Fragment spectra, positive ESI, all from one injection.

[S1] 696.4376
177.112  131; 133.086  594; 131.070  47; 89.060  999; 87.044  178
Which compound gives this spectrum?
[M+NH4]+ of C30H62O16, probably HO-PEG15-OH, OCCOCCOCCOCCOCCOCCOCCOCCOCCOCCOCCOCCOCCOCCOCCO. Class: Organooxygen compounds. tR 292 s.
Chance of each structure for C30H62O16 [M+NH4]+: HO-PEG15-OH, OCCOCCOCCOCCOCCOCCOCCOCCOCCOCCOCCOCCOCCOCCOCCO, p=0.89; something else, p=0.11
Peaks: 177.112: C8H17O4+; 133.086: C6H13O3+; 131.070: C6H11O3+; 89.060: C4H9O2+; 87.044: C4H7O2+

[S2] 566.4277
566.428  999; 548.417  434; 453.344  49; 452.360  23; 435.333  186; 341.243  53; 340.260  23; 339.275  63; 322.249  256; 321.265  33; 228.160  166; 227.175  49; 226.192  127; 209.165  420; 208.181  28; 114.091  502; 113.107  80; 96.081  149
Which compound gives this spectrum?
[M+H]+ of C30H55N5O5; best candidate, uncertain: O=C1CCCCCNC(=O)CCCCCNC(=O)CCCCCNC(=O)CCCCCNC(=O)CCCCCN1. tR 289 s.
Chance of each structure for C30H55N5O5 [M+H]+: O=C1CCCCCNC(=O)CCCCCNC(=O)CCCCCNC(=O)CCCCCNC(=O)CCCCCN1, p=0.58; something else, p=0.42
Peaks: 566.428: precursor; 548.417: C30H54N5O4+ loss of H2O; 453.344: C24H45N4O4+; 452.360: C24H46N5O3+; 435.333: C24H43N4O3+; 341.243: C18H33N2O4+; 340.260: C18H34N3O3+; 339.275: C18H35N4O2+; 322.249: C18H32N3O2+; 321.265: C18H33N4O+; 228.160: C12H22NO3+; 227.175: C12H23N2O2+; 226.192: C12H24N3O+; 209.165: C12H21N2O+; 208.181: C12H22N3+; 114.091: C6H12NO+; 113.107: C6H13N2+; 96.081: C6H10N+

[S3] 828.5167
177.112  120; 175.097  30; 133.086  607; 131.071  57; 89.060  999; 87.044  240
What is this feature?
[M+NH4]+ of C36H74O19, probably OCCOCCOCCOCCOCCOCCOCCOCCOCCOCCOCCOCCOCCOCCOCCOCCOCCOCCO. Class: Organooxygen compounds. tR 320 s.
Chance of each structure for C36H74O19 [M+NH4]+: OCCOCCOCCOCCOCCOCCOCCOCCOCCOCCOCCOCCOCCOCCOCCOCCOCCOCCO, p=0.70; something else, p=0.30
Peaks: 177.112: C8H17O4+; 133.086: C6H13O3+; 131.071: C6H11O3+; 89.060: C4H9O2+; 87.044: C4H7O2+

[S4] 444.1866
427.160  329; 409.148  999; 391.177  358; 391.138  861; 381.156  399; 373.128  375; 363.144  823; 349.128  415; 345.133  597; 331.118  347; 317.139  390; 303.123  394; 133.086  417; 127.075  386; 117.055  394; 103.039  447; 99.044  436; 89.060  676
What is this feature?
C20H30NO10+; most likely C20H26O10 as [M+NH4]+. No structure assigned. tR 301 s.
Peaks: 427.160: C20H27O10+ loss of NH3; 391.138: C20H23O8+ loss of 2 H2O + NH3; 381.156: C19H25O8+ loss of CH5NO2; 373.128: C20H21O7+ loss of H9NO3; 363.144: C19H23O7+ loss of CH7NO3; 349.128: C18H21O7+ loss of C2H9NO3; 345.133: C19H21O6+ loss of CH9NO4; 331.118: C18H19O6+; 317.139: C18H21O5+; 303.123: C17H19O5+; 133.086: C6H13O3+; 127.075: C7H11O2+; 117.055: C5H9O3+; 103.039: C4H7O3+; 99.044: C5H7O2+; 89.060: C4H9O2+

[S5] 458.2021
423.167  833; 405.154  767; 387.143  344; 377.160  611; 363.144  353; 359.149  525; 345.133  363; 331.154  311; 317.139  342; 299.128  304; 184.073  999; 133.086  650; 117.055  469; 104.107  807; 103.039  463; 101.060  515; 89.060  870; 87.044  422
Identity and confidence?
By mass alone: 133.086 C6H13O3+, 117.055 C5H9O3+, 104.107 C5H14NO+, 103.039 C4H7O3+, 101.060 C5H9O2+, 89.060 C4H9O2+, 87.044 C4H7O2+. Possible markers: 133.086 (polyethylene glycol unit), 104.107 (choline), 89.060 (polyethylene glycol unit). No formula scored well. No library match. tR 322 s.

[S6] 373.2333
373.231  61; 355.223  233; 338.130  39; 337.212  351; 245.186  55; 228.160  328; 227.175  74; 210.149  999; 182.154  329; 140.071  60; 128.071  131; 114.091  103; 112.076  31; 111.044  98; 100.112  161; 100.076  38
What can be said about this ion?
[M+H]+ of C18H32N2O6; a weak lead is O=C(O)CCCCC(=O)NCCCCCCNC(=O)CCCCC(=O)O or something close to it. Class: Carboxylic acids and derivatives. tR 267 s.
Chance of each structure for C18H32N2O6 [M+H]+: O=C(O)CCCCC(=O)NCCCCCCNC(=O)CCCCC(=O)O, p=0.25; something else, p=0.75
Peaks: 373.231: precursor; 355.223: C18H31N2O5+ loss of H2O; 337.212: C18H29N2O4+ loss of 2 H2O; 245.186: C12H25N2O3+; 228.160: C12H22NO3+; 227.175: C12H23N2O2+; 210.149: C12H20NO2+; 182.154: C11H20NO+; 140.071: C7H10NO2+; 128.071: C6H10NO2+; 114.091: C6H12NO+; 111.044: C6H7O2+; 100.112: C6H14N+

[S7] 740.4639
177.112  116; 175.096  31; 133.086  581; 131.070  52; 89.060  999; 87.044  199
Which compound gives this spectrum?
[M+NH4]+ of C32H66O17, probably HO-PEG16-OH, OCCOCCOCCOCCOCCOCCOCCOCCOCCOCCOCCOCCOCCOCCOCCOCCO. Class: Organooxygen compounds. tR 299 s.
Chance of each structure for C32H66O17 [M+NH4]+: HO-PEG16-OH, OCCOCCOCCOCCOCCOCCOCCOCCOCCOCCOCCOCCOCCOCCOCCOCCO, p=0.84; something else, p=0.16
Peaks: 177.112: C8H17O4+; 133.086: C6H13O3+; 131.070: C6H11O3+; 89.060: C4H9O2+; 87.044: C4H7O2+

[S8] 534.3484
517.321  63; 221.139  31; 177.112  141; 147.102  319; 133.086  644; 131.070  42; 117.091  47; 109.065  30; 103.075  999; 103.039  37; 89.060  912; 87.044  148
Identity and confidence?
[M+NH4]+ of C23H48O12, probably COCCOCCOCCOCCOCCOCCOCCOCCOCCOCCOCCO. Class: Organooxygen compounds. tR 295 s.
Chance of each structure for C23H48O12 [M+NH4]+: COCCOCCOCCOCCOCCOCCOCCOCCOCCOCCOCCO, p=0.76; something else, p=0.24
Peaks: 517.321: C23H49O12+ loss of NH3; 177.112: C8H17O4+; 147.102: C7H15O3+; 133.086: C6H13O3+; 131.070: C6H11O3+; 117.091: C6H13O2+; 103.075: C5H11O2+; 89.060: C4H9O2+; 87.044: C4H7O2+

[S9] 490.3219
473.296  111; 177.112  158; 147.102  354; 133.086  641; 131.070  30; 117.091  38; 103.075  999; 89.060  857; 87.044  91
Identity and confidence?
[M+NH4]+ of C21H44O11, probably COCCOCCOCCOCCOCCOCCOCCOCCOCCOCCO. Class: Organooxygen compounds. tR 284 s.
Chance of each structure for C21H44O11 [M+NH4]+: COCCOCCOCCOCCOCCOCCOCCOCCOCCOCCO, p=0.75; something else, p=0.25
Peaks: 473.296: C21H45O11+ loss of NH3; 177.112: C8H17O4+; 147.102: C7H15O3+; 133.086: C6H13O3+; 103.075: C5H11O2+; 89.060: C4H9O2+; 87.044: C4H7O2+

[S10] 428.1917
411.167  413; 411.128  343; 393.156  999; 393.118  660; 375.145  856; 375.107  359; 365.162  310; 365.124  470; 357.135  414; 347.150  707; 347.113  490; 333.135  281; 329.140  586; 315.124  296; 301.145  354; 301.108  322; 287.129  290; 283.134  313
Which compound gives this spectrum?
C20H30NO9+; most likely C20H26O9 as [M+NH4]+. No structure assigned. tR 269 s.

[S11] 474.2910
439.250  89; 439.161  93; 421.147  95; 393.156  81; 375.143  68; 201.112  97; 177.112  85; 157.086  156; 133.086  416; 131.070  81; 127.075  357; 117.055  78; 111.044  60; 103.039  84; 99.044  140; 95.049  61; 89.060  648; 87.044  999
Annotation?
C20H44NO11+; most likely C20H40O11 as [M+NH4]+. No structure assigned. This scan alone may not settle the call. tR 293 s.
Peaks: 201.112: C10H17O4+; 177.112: C8H17O4+; 157.086: C8H13O3+; 133.086: C6H13O3+; 131.070: C6H11O3+; 127.075: C7H11O2+; 117.055: C5H9O3+; 111.044: C6H7O2+; 103.039: C4H7O3+; 99.044: C5H7O2+; 95.049: C6H7O+; 89.060: C4H9O2+; 87.044: C4H7O2+

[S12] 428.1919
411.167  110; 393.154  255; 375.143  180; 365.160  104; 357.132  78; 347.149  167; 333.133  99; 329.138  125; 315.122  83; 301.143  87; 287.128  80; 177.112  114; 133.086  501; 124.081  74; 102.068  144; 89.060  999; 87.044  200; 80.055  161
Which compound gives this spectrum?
C20H30NO9+; most likely C20H26O9 as [M+NH4]+. No structure assigned. This scan alone may not settle the call. tR 321 s.
Peaks: 393.154: C20H25O8+ loss of H2O + NH3; 375.143: C20H23O7+ loss of 2 H2O + NH3; 365.160: C19H25O7+ loss of CH5NO2; 347.149: C19H23O6+ loss of CH7NO3; 333.133: C18H21O6+ loss of C2H9NO3; 329.138: C19H21O5+ loss of CH9NO4; 315.122: C18H19O5+; 301.143: C18H21O4+; 287.128: C17H19O4+; 177.112: C8H17O4+; 133.086: C6H13O3+; 89.060: C4H9O2+; 87.044: C4H7O2+

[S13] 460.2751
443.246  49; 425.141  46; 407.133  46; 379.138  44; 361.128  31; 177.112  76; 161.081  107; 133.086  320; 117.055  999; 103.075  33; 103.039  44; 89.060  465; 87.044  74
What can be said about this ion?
[M+NH4]+ of C19H38O11, probably COC(=O)COCCOCCOCCOCCOCCOCCOCCOCCO. Class: Carboxylic acids and derivatives. tR 273 s.
Chance of each structure for C19H38O11 [M+NH4]+: COC(=O)COCCOCCOCCOCCOCCOCCOCCOCCO, p=0.72; O=C(O)CCOCCOCCOCCOCCOCCOCCOCCOCCO, p=0.05; something else, p=0.23
Peaks: 177.112: C8H17O4+; 161.081: C7H13O4+; 133.086: C6H13O3+; 117.055: C5H9O3+; 103.039: C4H7O3+; 89.060: C4H9O2+; 87.044: C4H7O2+

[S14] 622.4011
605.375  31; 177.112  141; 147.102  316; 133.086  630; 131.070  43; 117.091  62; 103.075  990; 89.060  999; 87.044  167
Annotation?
[M+NH4]+ of C27H56O14; best candidate, uncertain: COCCOCCOCCOCCOCCOCCOCCOCCOCCOCCOCCOCCOCCO. Class: Organooxygen compounds. tR 308 s.
Chance of each structure for C27H56O14 [M+NH4]+: COCCOCCOCCOCCOCCOCCOCCOCCOCCOCCOCCOCCOCCO, p=0.65; something else, p=0.35
Peaks: 177.112: C8H17O4+; 147.102: C7H15O3+; 133.086: C6H13O3+; 131.070: C6H11O3+; 117.091: C6H13O2+; 103.075: C5H11O2+; 89.060: C4H9O2+; 87.044: C4H7O2+

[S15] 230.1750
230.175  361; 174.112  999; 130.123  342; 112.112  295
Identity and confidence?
[M+H]+ of C12H23NO3, probably Icaridin, CCC(C)OC(=O)N1CCCCC1CCO. Class: Piperidines. tR 284 s.
Chance of each structure for C12H23NO3 [M+H]+: Icaridin, CCC(C)OC(=O)N1CCCCC1CCO, p=0.81; something else, p=0.19
Peaks: 230.175: precursor; 174.112: C8H16NO3+ loss of C4H8; 130.123: C7H16NO+; 112.112: C7H14N+

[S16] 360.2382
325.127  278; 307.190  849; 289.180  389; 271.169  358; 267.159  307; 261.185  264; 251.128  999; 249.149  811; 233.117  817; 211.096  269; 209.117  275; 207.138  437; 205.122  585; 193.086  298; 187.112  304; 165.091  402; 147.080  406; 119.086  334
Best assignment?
C18H34NO6+; most likely C18H30O6 as [M+NH4]+. No structure assigned. tR 318 s.
Peaks: 307.190: C18H27O4+ loss of 2 H2O + NH3; 289.180: C18H25O3+ loss of H9NO3; 271.169: C18H23O2+ loss of H11NO4; 267.159: C15H23O4+ loss of C3H11NO2; 261.185: C17H25O2+ loss of CH9NO4; 249.149: C15H21O3+; 193.086: C11H13O3+; 187.112: C13H15O+; 165.091: C10H13O2+; 147.080: C10H11O+; 119.086: C9H11+

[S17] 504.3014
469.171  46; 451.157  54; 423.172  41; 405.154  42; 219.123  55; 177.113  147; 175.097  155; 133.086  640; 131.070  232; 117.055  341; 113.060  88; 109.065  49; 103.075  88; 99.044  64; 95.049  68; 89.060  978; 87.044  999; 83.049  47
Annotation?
C21H46NO12+; most likely C21H42O12 as [M+NH4]+. No structure assigned. tR 294 s.
Chance of each structure for C21H42O12 [M+NH4]+: O=C(O)CCOCCOCCOCCOCCOCCOCCOCCOCCOCCO, p=0.13; COC(=O)COCCOCCOCCOCCOCCOCCOCCOCCOCCO, p=0.12; something else, p=0.75
Peaks: 219.123: C10H19O5+; 177.113: C8H17O4+; 175.097: C8H15O4+; 133.086: C6H13O3+; 131.070: C6H11O3+; 117.055: C5H9O3+; 113.060: C6H9O2+; 109.065: C7H9O+; 103.075: C5H11O2+; 99.044: C5H7O2+; 95.049: C6H7O+; 89.060: C4H9O2+; 87.044: C4H7O2+; 83.049: C5H7O+

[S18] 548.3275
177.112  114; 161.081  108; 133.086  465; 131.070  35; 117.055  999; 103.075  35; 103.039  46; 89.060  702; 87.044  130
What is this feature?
[M+NH4]+ of C23H46O13, probably COC(=O)COCCOCCOCCOCCOCCOCCOCCOCCOCCOCCO. Class: Carboxylic acids and derivatives. tR 297 s.
Chance of each structure for C23H46O13 [M+NH4]+: COC(=O)COCCOCCOCCOCCOCCOCCOCCOCCOCCOCCO, p=0.73; O=C(O)CCOCCOCCOCCOCCOCCOCCOCCOCCOCCOCCO, p=0.04; something else, p=0.23
Peaks: 177.112: C8H17O4+; 161.081: C7H13O4+; 133.086: C6H13O3+; 117.055: C5H9O3+; 103.039: C4H7O3+; 89.060: C4H9O2+; 87.044: C4H7O2+

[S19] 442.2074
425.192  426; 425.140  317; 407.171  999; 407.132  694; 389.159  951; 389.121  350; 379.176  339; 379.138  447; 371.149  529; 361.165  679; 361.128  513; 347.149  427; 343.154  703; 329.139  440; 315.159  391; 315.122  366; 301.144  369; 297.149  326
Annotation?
C21H32NO9+; most likely C21H28O9 as [M+NH4]+. No structure assigned. tR 329 s.
Peaks: 407.171: C21H27O8+ loss of H2O + NH3; 389.159: C21H25O7+ loss of 2 H2O + NH3; 379.176: C20H27O7+ loss of CH5NO2; 379.138: C19H23O8+ loss of C2H9NO; 371.149: C21H23O6+ loss of H9NO3; 361.165: C20H25O6+ loss of CH7NO3; 361.128: C19H21O7+ loss of C2H11NO2; 347.149: C19H23O6+ loss of C2H9NO3; 343.154: C20H23O5+ loss of CH9NO4; 329.139: C19H21O5+; 315.159: C19H23O4+; 315.122: C18H19O5+; 301.144: C18H21O4+; 297.149: C19H21O3+

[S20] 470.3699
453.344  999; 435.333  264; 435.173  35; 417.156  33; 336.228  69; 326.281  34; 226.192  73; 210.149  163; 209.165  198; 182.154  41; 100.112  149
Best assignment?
[M+NH4]+ of C24H44N4O4; best candidate, uncertain: O=C1CCCCC(=O)NCCCCCCNC(=O)CCCCC(=O)NCCCCCCN1. Class: Lactams. tR 285 s.
Chance of each structure for C24H44N4O4 [M+NH4]+: O=C1CCCCC(=O)NCCCCCCNC(=O)CCCCC(=O)NCCCCCCN1, p=0.67; something else, p=0.33
Peaks: 453.344: C24H45N4O4+ loss of NH3; 435.333: C24H43N4O3+ loss of H2O + NH3; 226.192: C12H24N3O+; 210.149: C12H20NO2+; 209.165: C12H21N2O+; 182.154: C11H20NO+; 100.112: C6H14N+

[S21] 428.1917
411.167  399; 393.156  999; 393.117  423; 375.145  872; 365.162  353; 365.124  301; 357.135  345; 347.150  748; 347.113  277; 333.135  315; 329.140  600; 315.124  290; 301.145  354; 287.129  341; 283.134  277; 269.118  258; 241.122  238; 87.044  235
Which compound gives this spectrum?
C20H30NO9+; most likely C20H26O9 as [M+NH4]+. No structure assigned. tR 293 s.

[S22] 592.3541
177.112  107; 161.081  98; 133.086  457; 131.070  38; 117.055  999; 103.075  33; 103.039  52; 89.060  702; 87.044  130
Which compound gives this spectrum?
[M+NH4]+ of C25H50O14, probably COC(=O)COCCOCCOCCOCCOCCOCCOCCOCCOCCOCCOCCO. Class: Carboxylic acids and derivatives. tR 307 s.
Chance of each structure for C25H50O14 [M+NH4]+: COC(=O)COCCOCCOCCOCCOCCOCCOCCOCCOCCOCCOCCO, p=0.74; something else, p=0.26
Peaks: 177.112: C8H17O4+; 161.081: C7H13O4+; 133.086: C6H13O3+; 117.055: C5H9O3+; 103.039: C4H7O3+; 89.060: C4H9O2+; 87.044: C4H7O2+

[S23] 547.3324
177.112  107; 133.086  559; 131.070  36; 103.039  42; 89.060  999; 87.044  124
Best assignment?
[M+H]+ of C24H50O13, probably dodecaethylene glycol, OCCOCCOCCOCCOCCOCCOCCOCCOCCOCCOCCOCCO. Class: Organooxygen compounds. tR 271 s.
Chance of each structure for C24H50O13 [M+H]+: dodecaethylene glycol, OCCOCCOCCOCCOCCOCCOCCOCCOCCOCCOCCOCCO, p=0.84; something else, p=0.16
Peaks: 177.112: C8H17O4+; 133.086: C6H13O3+; 103.039: C4H7O3+; 89.060: C4H9O2+; 87.044: C4H7O2+

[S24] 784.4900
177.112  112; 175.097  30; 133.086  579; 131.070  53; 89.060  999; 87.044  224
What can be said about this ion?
[M+NH4]+ of C34H70O18, probably HO-PEG17-OH, OCCOCCOCCOCCOCCOCCOCCOCCOCCOCCOCCOCCOCCOCCOCCOCCOCCO. Class: Organooxygen compounds. tR 307 s.
Chance of each structure for C34H70O18 [M+NH4]+: HO-PEG17-OH, OCCOCCOCCOCCOCCOCCOCCOCCOCCOCCOCCOCCOCCOCCOCCOCCOCCO, p=0.87; something else, p=0.13
Peaks: 177.112: C8H17O4+; 133.086: C6H13O3+; 131.070: C6H11O3+; 89.060: C4H9O2+; 87.044: C4H7O2+

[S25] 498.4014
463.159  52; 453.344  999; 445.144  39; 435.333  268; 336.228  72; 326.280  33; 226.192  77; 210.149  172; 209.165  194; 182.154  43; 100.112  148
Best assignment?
Tentative composition C25H56NO8+. This spectrum alone may not be enough to confirm it. tR 285 s.
Chance of each structure for C25H52O8 [M+NH4]+: CCCCCCCCCCCOCCOCCOCCOCCOCCOCCOCCO, p=0.29; something else, p=0.71
Peaks: 453.344: C23H49O8+ loss of C2H7N; 435.333: C23H47O7+ loss of C2H9NO; 210.149: C12H20NO2+; 182.154: C11H20NO+

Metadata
Source given for the study: environmental samples
Mass spectrometer: Q Exactive
Study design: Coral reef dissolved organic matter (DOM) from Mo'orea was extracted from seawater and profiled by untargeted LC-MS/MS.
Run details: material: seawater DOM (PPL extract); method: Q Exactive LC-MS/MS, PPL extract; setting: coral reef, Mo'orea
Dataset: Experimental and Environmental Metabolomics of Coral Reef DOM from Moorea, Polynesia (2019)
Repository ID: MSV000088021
